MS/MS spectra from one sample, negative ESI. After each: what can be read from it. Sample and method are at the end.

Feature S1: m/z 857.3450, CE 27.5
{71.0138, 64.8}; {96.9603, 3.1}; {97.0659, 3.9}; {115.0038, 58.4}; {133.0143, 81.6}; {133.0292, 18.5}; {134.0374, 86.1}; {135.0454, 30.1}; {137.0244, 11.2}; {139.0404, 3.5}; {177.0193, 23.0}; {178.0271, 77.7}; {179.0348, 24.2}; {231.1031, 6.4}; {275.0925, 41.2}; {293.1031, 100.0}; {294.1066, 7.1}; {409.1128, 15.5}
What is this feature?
By mass alone: 137.0244 C7H5O3-, 115.0038 C4H3O4-, 71.0138 C3H3O2-. Formula: undetermined. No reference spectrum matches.

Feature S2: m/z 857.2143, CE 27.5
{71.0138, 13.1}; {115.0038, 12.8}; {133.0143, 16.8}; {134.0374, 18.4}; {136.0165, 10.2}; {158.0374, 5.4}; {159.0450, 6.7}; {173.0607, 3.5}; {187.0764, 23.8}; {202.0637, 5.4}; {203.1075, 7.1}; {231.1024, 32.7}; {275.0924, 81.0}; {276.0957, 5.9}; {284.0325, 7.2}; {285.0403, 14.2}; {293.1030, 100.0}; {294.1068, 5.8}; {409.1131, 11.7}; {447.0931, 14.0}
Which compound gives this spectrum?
By mass alone: 115.0038 C4H3O4-, 71.0138 C3H3O2-. Formula: undetermined. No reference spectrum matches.

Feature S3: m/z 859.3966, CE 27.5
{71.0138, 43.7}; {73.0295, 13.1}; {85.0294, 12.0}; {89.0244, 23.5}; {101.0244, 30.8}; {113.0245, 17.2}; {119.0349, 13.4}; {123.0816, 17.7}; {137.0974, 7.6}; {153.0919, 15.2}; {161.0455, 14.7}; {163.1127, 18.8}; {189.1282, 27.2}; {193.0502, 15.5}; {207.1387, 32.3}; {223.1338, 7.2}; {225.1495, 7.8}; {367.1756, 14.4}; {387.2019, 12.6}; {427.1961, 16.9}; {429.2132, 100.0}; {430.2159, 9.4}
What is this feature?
By mass alone: 137.0974 C9H13O-, 123.0816 C8H11O-, 113.0245 C5H5O3-, 101.0244 C4H5O3-, 89.0244 C3H5O3-, 85.0294 C4H5O2-, 73.0295 C3H5O2-, 71.0138 C3H3O2-. Possible markers: 113.0245 (hexuronic acid or hexose fragment), 89.0244 (lactate). Formula: undetermined. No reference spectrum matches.

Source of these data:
Organism listed for the study: Boehmeria nivea
Instrument: Q Exactive
Data set: Reference metabolome of Boehmeria nivea, several tissues, redundant spectra removed
